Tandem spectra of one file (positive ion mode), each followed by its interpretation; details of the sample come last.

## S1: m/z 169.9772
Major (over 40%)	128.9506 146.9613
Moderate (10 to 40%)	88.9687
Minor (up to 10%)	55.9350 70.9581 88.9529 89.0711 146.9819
Reads as inorganic or metal-containing ion. RT = 244 s

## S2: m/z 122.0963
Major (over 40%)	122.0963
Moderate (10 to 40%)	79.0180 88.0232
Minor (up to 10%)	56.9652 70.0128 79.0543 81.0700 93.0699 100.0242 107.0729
C8H12N+; most likely C8H11N as [M+H]+. No structure assigned. RT = 245 s

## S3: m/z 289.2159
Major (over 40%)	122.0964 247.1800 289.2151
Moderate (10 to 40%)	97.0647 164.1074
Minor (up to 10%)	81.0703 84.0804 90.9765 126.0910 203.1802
Ion formula C19H29O2+; adduct and structure open. A better scan would help confirm this. Much of the strong signal is not assigned to this ion. RT = 245 s

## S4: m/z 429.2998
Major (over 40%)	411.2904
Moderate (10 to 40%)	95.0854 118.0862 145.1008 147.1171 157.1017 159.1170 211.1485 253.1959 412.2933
Neutral losses: H2O to 411.2904. Small ions: 159.1170 C12H15+, 157.1017 C12H13+, 147.1171 C11H15+, 145.1008 C11H13+, 118.0862 C5H12NO2+, 95.0854 C7H11+. No confident formula. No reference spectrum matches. RT = 247 s

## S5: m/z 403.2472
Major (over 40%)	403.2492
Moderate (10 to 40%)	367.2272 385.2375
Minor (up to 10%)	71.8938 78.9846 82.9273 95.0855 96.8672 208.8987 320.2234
Tentative composition C24H35O5+. RT = 248 s.
Peak assignments: 403.2492 C24H35O5+ precursor; 385.2375 C24H33O4+ (loss of H2O); 367.2272 C24H31O3+ (loss of 2 H2O); 95.0855 C7H11+

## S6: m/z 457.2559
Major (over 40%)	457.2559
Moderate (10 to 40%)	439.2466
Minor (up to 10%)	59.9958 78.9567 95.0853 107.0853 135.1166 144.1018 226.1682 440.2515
C25H38NaO6+; most likely C25H38O6 as [M+Na]+. No structure assigned. RT = 251 s.
Peak assignments: 457.2559 C25H38NaO6+ precursor; 439.2466 C25H36NaO5+ (loss of H2O); 135.1166 C10H15+; 107.0853 C8H11+; 95.0853 C7H11+

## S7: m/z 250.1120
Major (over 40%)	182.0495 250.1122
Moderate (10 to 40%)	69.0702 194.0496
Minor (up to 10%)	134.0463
Tentatively N-(3-methylbut-2-enyl)-2-methylsulfanyl-7H-purin-6-amine, CSc1nc(NCC=C(C)C)c2[nH]cnc2n1 (C11H15N5S, [M+H]+). RT = 252 s.
Peak assignments: 250.1122 C11H16N5S+ precursor; 194.0496 C7H8N5S+ (loss of C4H8); 182.0495 C6H8N5S+ (loss of C5H8); 134.0463 C5H4N5+ (loss of C6H12S); 69.0702 C5H9+ (loss of C6H7N5S)
Ranked candidates for C11H15N5S [M+H]+: N-(3-methylbut-2-enyl)-2-methylsulfanyl-7H-purin-6-amine, CSc1nc(NCC=C(C)C)c2[nH]cnc2n1 (0.62); something else (0.38)

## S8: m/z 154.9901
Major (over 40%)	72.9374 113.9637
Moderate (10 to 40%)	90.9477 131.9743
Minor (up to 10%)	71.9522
Reads as inorganic or metal-containing ion. RT = 254 s

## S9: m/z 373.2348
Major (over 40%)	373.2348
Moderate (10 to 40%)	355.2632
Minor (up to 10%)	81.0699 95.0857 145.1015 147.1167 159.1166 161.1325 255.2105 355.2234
Tentative composition C21H34NaO4+. RT = 255 s.
Peak assignments: 373.2348 C21H34NaO4+ precursor; 355.2234 C21H32NaO3+ (loss of H2O); 255.2105 C19H27+ (loss of C2H7NaO4); 161.1325 C12H17+; 159.1166 C12H15+; 147.1167 C11H15+; 145.1015 C11H13+; 95.0857 C7H11+; 81.0699 C6H9+
Ranked candidates for C21H34O4 [M+Na]+: Tetrahydrocorticosterone, CC12CC(O)C3C(CCC4CC(O)CCC43C)C1CCC2C(=O)CO (0.38); something else (0.62)

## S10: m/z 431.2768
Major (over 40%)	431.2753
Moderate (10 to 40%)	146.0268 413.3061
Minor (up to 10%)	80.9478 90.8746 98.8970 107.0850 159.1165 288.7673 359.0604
Tentative composition C24H40NaO5+. A better scan would help confirm this. RT = 259 s

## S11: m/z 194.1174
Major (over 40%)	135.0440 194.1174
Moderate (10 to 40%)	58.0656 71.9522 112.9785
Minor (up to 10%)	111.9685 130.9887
C11H16NO2+; most likely C11H16NO2 as [M]+. No structure assigned. RT = 259 s.
Peak assignments: 194.1174 C11H16NO2+ precursor; 135.0440 C8H7O2+ (loss of C3H9N); 58.0656 C3H8N+ (loss of C8H8O2)
Ranked candidates for C11H16NO2 [M]+: (4-carboxyphenyl)methyl-trimethylazanium, C[N+](C)(C)Cc1ccc(C(=O)O)cc1 (0.48); (3-carboxyphenyl)methyl-trimethylazanium, C[N+](C)(C)Cc1cccc(C(=O)O)c1 (0.03); something else (0.49)

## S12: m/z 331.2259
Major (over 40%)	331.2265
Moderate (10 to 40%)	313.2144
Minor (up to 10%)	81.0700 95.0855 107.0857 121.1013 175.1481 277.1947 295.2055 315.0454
Ion formula C21H31O3+; adduct and structure open. A better scan would help confirm this. RT = 267 s.
Peak assignments: 331.2265 C21H31O3+ precursor; 295.2055 C21H27O+ (loss of 2 H2O); 277.1947 C21H25+ (loss of 3 H2O); 175.1481 C13H19+ (loss of C8H12O3); 121.1013 C9H13+; 107.0857 C8H11+; 95.0855 C7H11+; 81.0700 C6H9+
Ranked candidates: Bezisterim, C#CC1(O)CCC2C3C(O)C=C4CC(O)CCC4(C)C3CCC21C as [M+H]+ (0.25); Alfadolone, CC12CC(=O)C3C(CCC4CC(O)CCC43C)C1CCC2C(=O)CO as [M+H-H2O]+ (0.10); E-volkendousin, CC=C1C(=O)CC2C3CC=C4C(O)C(O)CCC4(C)C3CCC12C as [M+H]+ (0.06); CC(=O)C1(O)CCC2C3CCC4CC(O)CCC4(C)C3C(=O)CC21C as [M+H-H2O]+ (0.06); something else (0.53)

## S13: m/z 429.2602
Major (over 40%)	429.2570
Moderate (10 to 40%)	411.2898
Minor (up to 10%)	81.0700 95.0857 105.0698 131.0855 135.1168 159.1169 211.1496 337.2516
Small ions: 159.1169 C12H15+, 135.1168 C10H15+, 131.0855 C10H11+, 105.0698 C8H9+, 95.0857 C7H11+, 81.0700 C6H9+. No confident formula. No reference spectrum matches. RT = 269 s

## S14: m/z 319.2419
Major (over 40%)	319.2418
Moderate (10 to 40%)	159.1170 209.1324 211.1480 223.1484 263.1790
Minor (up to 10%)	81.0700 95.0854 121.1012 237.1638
Tentative composition C24H31+. RT = 269 s.
Peak assignments: 319.2418 C24H31+ precursor; 263.1790 C20H23+ (loss of C4H8); 237.1638 C18H21+ (loss of C6H10); 223.1484 C17H19+ (loss of C7H12); 211.1480 C16H19+ (loss of C8H12); 209.1324 C16H17+ (loss of C8H14); 159.1170 C12H15+ (loss of C12H16); 121.1012 C9H13+ (loss of C15H18); 95.0854 C7H11+; 81.0700 C6H9+

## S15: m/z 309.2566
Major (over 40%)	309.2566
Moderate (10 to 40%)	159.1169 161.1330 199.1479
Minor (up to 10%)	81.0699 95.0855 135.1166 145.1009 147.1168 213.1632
Tentative composition C23H33+. This ion alone may not settle the call. RT = 272 s.
Peak assignments: 309.2566 C23H33+ precursor; 213.1632 C16H21+ (loss of C7H12); 199.1479 C15H19+ (loss of C8H14); 161.1330 C12H17+ (loss of C11H16); 159.1169 C12H15+ (loss of C11H18); 147.1168 C11H15+ (loss of C12H18); 145.1009 C11H13+ (loss of C12H20); 135.1166 C10H15+ (loss of C13H18); 95.0855 C7H11+; 81.0699 C6H9+

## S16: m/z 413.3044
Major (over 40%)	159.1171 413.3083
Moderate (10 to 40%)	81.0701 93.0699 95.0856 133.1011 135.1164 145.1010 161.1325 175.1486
Small ions: 161.1325 C12H17+, 159.1171 C12H15+, 145.1010 C11H13+, 135.1164 C10H15+, 133.1011 C10H13+, 95.0856 C7H11+, 93.0699 C7H9+, 81.0701 C6H9+. No confident formula. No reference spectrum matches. RT = 275 s

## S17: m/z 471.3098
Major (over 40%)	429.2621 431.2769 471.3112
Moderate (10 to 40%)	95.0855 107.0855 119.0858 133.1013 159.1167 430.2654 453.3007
Ion formula C29H43O5+; adduct and structure open. A better scan would help confirm this. RT = 276 s.
Peak assignments: 471.3112 C29H43O5+ precursor; 453.3007 C29H41O4+ (loss of H2O); 429.2621 C26H37O5+ (loss of C3H6); 159.1167 C12H15+; 133.1013 C10H13+; 119.0858 C9H11+; 107.0855 C8H11+; 95.0855 C7H11+

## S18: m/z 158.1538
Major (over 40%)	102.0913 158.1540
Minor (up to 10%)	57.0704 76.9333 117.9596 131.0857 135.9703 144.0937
C9H20NO+; most likely C9H19NO as [M+H]+. No structure assigned. A better scan would help confirm this. RT = 277 s.
Peak assignments: 158.1540 C9H20NO+ precursor; 102.0913 C5H12NO+ (loss of C4H8); 57.0704 C4H9+ (loss of C5H11NO)

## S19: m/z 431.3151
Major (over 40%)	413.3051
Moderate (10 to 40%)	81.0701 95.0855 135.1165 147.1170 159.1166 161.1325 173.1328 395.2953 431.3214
[M+H-2H2O]+ of C27H46O6; probably CC(CCCC(CO)C(=O)O)C1CCC2C3C(O)CC4CC(O)CCC4(C)C3CC(O)C12C or a near isomer. Class: Steroids and steroid derivatives. RT = 278 s.
Peak assignments: 413.3051 C27H41O3+ (loss of H2O); 395.2953 C27H39O2+ (loss of 2 H2O); 173.1328 C13H17+; 161.1325 C12H17+; 159.1166 C12H15+; 147.1170 C11H15+; 135.1165 C10H15+; 95.0855 C7H11+; 81.0701 C6H9+
Ranked candidates for C27H46O6 [M+H-2H2O]+: CC(CCCC(CO)C(=O)O)C1CCC2C3C(O)CC4CC(O)CCC4(C)C3CC(O)C12C (0.31); CC(CCC(O)C(C)C(=O)O)C1CCC2C3C(O)CC4CC(O)CCC4(C)C3CC(O)C12C (0.07); CC(CC(O)CC(C)C1CCC2C3C(O)CC4CC(O)CCC4(C)C3CC(O)C12C)C(=O)O (0.04); something else (0.58)

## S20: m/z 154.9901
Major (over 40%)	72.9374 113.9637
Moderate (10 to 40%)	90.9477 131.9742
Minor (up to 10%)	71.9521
Reads as inorganic or metal-containing ion. RT = 279 s

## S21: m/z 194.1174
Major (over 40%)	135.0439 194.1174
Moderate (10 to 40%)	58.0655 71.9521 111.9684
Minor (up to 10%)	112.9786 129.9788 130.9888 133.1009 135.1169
C11H16NO2+; most likely C11H16NO2 as [M]+. No structure assigned. RT = 280 s.
Peak assignments: 194.1174 C11H16NO2+ precursor; 135.1169 C10H15+ (loss of CHNO2); 135.0439 C8H7O2+ (loss of C3H9N); 133.1009 C10H13+ (loss of CH3NO2); 58.0655 C3H8N+ (loss of C8H8O2)
Ranked candidates for C11H16NO2 [M]+: (4-carboxyphenyl)methyl-trimethylazanium, C[N+](C)(C)Cc1ccc(C(=O)O)cc1 (0.48); (3-carboxyphenyl)methyl-trimethylazanium, C[N+](C)(C)Cc1cccc(C(=O)O)c1 (0.03); something else (0.49)

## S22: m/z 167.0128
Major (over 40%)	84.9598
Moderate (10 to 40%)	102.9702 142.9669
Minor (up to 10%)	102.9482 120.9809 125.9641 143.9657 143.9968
Reads as inorganic or metal-containing ion. RT = 286 s

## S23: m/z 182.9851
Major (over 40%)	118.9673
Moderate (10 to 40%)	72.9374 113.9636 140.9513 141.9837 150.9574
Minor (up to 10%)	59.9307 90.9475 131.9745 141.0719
Reads as inorganic or metal-containing ion. RT = 288 s

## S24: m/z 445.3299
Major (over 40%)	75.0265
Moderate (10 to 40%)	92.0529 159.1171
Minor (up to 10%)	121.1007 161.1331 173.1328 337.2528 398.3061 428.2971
Tentative composition C28H45O4+. A better scan would help confirm this. Much of the strong signal is not assigned to this ion. RT = 291 s

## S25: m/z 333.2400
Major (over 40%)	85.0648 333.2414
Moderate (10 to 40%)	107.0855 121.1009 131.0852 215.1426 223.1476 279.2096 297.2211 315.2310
Neutral losses: 3 H2O to 279.2096. Small ions: 131.0852 C10H11+, 121.1009 C9H13+, 107.0855 C8H11+, 85.0648 C5H9O+. No confident formula. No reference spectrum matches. RT = 292 s

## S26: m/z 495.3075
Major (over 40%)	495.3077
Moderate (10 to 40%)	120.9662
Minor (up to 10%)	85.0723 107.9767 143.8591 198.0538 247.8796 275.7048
Ion formula C29H44NaO5+; adduct and structure open. This ion alone may not settle the call. RT = 295 s

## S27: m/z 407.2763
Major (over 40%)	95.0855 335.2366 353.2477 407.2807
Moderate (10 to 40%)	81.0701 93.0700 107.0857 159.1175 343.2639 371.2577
Small ions: 107.0857 C8H11+, 95.0855 C7H11+, 93.0700 C7H9+, 81.0701 C6H9+. No confident formula. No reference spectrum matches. RT = 301 s

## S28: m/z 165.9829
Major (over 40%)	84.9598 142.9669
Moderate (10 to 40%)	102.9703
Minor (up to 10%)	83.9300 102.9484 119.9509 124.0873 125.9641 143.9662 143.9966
Reads as inorganic or metal-containing ion. RT = 303 s

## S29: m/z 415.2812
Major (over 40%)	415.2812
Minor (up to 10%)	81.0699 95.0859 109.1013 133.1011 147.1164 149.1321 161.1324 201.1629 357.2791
[M+Na]+ of C24H40O4; probably ChenoDeoxyCholic acid, CC(CCC(=O)O)C1CCC2C3C(O)CC4CC(O)CCC4(C)C3CCC12C or a near isomer. RT = 305 s.
Peak assignments: 415.2812 C24H40NaO4+ precursor; 357.2791 C24H37O2+ (loss of H3NaO2); 201.1629 C15H21+; 161.1324 C12H17+; 149.1321 C11H17+; 147.1164 C11H15+; 133.1011 C10H13+; 109.1013 C8H13+; 95.0859 C7H11+; 81.0699 C6H9+
Ranked candidates for C24H40O4 [M+Na]+: CC(CCC(=O)O)C1CCC2C3CCC4CC(O)CCC4(C)C3C(O)CC12C (0.14); Deoxycholic acid, CC(CCC(=O)O)C1CCC2C3CCC4CC(O)CCC4(C)C3CC(O)C12C (0.09); CC(CCC(=O)O)C1CC(O)C2C3CCC4CC(O)CCC4(C)C3CCC12C (0.08); 1beta,3alpha-Dihydroxy-5beta-cholan-24-oic Acid, CC(CCC(=O)O)C1CCC2C3CCC4CC(O)CC(O)C4(C)C3CCC12C (0.07); ChenoDeoxyCholic acid, CC(CCC(=O)O)C1CCC2C3C(O)CC4CC(O)CCC4(C)C3CCC12C (0.07); something else (0.55)

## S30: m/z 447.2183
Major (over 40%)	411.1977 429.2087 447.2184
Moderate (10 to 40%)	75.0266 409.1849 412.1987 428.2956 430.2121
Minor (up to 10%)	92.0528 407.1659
Neutral losses: H2O to 429.2087, 2 H2O to 411.1977. Formula candidates: C25H35O5S+, score 0.13. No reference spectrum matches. RT = 308 s

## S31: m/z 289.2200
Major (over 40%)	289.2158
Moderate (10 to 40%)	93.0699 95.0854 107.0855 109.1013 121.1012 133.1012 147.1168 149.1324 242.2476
No confident formula. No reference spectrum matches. RT = 308 s

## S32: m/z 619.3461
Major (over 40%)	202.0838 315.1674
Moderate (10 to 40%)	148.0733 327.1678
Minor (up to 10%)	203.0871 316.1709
Likely Stercobilinogen, CCC1C(=O)NC(Cc2[nH]c(Cc3[nH]c(CC4NC(=O)C(C)C4CC)c(C)c3CCC(=O)O)c(CCC(=O)O)c2C)C1C (C33H48N4O6, [M+Na]+). RT = 309 s.
Peak assignments: 327.1678 C17H24N2NaO3+; 315.1674 C16H24N2NaO3+; 202.0838 C10H13NNaO2+; 148.0733 C7H11NNaO+
Ranked candidates for C33H48N4O6 [M+Na]+: Stercobilinogen, CCC1C(=O)NC(Cc2[nH]c(Cc3[nH]c(CC4NC(=O)C(C)C4CC)c(C)c3CCC(=O)O)c(CCC(=O)O)c2C)C1C (0.77); something else (0.23)

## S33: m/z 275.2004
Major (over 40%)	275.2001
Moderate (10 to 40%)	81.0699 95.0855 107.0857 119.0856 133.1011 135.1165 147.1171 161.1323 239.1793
Neutral losses: 2 H2O to 239.1793. Small ions: 161.1323 C12H17+, 147.1171 C11H15+, 135.1165 C10H15+, 133.1011 C10H13+, 119.0856 C9H11+, 107.0857 C8H11+, 95.0855 C7H11+, 81.0699 C6H9+. No confident formula. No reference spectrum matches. RT = 310 s

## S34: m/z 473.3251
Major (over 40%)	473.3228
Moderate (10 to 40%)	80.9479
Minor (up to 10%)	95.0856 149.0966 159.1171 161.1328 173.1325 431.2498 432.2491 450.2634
Small ions: 173.1325 C13H17+, 161.1328 C12H17+, 159.1171 C12H15+, 149.0966 C10H13O+, 95.0856 C7H11+. No confident formula. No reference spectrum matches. RT = 311 s

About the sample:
Source: Rattus
MS platform: Q Exactive
Preparation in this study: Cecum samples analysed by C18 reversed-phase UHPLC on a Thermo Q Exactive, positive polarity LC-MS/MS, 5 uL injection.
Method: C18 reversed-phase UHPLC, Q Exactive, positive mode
Material: cecum
Data set: SEED - Rat Cecum
